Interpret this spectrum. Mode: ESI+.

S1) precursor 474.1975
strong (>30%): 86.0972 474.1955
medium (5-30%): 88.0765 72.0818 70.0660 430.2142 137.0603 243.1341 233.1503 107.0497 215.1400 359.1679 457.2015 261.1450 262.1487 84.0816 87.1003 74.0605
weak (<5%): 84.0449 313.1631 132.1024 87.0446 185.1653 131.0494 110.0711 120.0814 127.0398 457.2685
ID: By mass alone: 107.0497 C7H7O+, 88.0765 C4H10NO+, 86.0972 C5H12N+, 84.0816 C5H10N+, 74.0605 C3H8NO+. No formula scored well. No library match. Elutes at 7.9 min.

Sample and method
Organism or sample type: Cyrtopodium glutiniferum
Mass spectrometer: Q Exactive Plus
Study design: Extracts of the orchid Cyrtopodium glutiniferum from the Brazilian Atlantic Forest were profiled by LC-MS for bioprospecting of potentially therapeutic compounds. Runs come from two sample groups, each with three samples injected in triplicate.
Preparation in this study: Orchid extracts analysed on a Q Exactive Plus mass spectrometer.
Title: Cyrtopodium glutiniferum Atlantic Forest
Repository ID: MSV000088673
